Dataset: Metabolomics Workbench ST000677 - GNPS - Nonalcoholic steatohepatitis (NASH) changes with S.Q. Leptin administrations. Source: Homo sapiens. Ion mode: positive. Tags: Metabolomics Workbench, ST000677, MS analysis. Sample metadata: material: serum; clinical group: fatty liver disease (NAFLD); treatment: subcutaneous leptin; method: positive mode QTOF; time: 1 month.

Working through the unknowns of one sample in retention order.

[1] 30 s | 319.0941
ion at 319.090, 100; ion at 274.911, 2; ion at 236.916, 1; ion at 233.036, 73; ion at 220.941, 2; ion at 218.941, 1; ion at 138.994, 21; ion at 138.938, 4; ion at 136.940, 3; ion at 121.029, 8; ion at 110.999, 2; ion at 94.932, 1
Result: Candidate ion formulas, none certain: C13H20O7P+, score 0.48.

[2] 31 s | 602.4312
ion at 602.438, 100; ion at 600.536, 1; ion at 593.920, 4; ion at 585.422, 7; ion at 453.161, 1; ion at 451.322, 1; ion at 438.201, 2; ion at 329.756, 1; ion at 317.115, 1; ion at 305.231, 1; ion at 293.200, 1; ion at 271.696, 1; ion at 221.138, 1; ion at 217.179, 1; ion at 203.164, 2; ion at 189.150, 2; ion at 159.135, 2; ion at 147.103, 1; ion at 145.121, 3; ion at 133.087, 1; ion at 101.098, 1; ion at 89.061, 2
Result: By mass alone: 133.087 C6H13O3+. Commonly read as 133.087 (polyethylene glycol unit), though other structures fit.

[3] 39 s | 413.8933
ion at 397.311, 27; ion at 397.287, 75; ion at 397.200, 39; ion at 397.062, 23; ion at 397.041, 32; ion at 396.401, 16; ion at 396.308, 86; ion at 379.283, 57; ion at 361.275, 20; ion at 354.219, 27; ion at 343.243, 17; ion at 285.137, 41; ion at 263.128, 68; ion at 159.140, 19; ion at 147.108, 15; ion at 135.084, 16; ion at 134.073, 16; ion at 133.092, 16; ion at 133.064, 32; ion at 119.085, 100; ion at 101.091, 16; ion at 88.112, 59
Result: By mass alone: 119.085 C9H11+, 88.112 C5H14N+.

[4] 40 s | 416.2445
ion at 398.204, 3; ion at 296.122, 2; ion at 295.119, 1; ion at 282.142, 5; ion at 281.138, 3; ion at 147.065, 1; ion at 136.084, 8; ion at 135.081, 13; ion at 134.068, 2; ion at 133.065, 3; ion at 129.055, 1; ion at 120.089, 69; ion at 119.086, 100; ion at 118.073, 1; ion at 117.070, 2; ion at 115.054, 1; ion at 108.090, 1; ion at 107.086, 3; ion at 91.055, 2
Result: By mass alone: 135.081 C9H11O+, 119.086 C9H11+.

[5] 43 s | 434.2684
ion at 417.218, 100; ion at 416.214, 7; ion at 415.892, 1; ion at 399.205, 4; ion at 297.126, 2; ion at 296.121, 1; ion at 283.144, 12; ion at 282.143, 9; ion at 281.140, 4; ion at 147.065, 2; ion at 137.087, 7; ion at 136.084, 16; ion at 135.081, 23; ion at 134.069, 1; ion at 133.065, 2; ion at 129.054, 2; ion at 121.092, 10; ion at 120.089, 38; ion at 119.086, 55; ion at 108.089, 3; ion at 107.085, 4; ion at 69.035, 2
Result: By mass alone: 135.081 C9H11O+, 119.086 C9H11+.

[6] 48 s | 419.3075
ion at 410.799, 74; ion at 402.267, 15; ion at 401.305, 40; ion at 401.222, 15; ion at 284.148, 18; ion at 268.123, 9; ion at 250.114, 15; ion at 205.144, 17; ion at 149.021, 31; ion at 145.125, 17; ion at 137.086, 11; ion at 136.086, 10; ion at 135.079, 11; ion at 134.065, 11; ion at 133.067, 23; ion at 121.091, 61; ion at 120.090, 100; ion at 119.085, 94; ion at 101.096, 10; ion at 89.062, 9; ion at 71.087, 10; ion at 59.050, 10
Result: By mass alone: 136.086 C7H10N3+, 119.085 C9H11+, 101.096 C6H13O+, 59.050 C3H7O+.

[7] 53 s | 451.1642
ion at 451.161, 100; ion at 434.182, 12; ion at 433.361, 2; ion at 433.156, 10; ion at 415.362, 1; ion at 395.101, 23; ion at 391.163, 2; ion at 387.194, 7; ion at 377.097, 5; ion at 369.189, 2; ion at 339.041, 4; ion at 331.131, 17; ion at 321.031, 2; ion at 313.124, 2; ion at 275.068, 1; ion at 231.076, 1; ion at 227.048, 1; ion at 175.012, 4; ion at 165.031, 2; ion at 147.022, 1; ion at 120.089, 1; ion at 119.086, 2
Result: Losses from the precursor: C4H8 to 395.101. By mass alone: 119.086 C9H11+.

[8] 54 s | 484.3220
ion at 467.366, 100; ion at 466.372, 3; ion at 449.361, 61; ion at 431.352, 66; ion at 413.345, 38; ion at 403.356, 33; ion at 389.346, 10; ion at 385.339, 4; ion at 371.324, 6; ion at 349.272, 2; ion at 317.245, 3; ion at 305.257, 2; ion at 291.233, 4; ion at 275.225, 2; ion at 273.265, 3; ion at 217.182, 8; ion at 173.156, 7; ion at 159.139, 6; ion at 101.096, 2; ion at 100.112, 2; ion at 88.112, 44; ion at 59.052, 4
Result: By mass alone: 159.139 C9H19O2+, 88.112 C5H14N+.
